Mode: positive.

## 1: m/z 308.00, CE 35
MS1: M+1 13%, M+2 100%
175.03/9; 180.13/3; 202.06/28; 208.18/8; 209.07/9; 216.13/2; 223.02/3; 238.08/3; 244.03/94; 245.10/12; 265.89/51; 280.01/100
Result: Reads as inorganic or metal-containing ion. A better scan would help confirm this. RT = 5.6 min

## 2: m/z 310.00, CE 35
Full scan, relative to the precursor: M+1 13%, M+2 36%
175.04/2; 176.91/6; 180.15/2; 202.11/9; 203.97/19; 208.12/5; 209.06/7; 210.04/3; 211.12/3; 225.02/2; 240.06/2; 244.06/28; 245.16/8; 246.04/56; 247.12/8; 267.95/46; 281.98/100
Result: Reads as inorganic or metal-containing ion. A better scan would help confirm this. RT = 5.6 min

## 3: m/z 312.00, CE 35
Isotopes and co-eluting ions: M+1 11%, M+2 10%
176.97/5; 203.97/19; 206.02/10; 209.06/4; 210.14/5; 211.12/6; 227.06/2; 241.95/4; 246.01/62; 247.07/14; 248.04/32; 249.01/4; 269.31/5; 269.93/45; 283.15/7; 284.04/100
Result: Reads as inorganic or metal-containing ion. A better scan would help confirm this. RT = 5.6 min

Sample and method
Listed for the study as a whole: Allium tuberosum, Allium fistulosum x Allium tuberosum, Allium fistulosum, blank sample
Instrument: LTQ-FT (Thermo Fisher Scientific)
Sample metadata: cultivar: Nakamidori; tissue: leaf; organism: Allium fistulosum x Allium tuberosum
Data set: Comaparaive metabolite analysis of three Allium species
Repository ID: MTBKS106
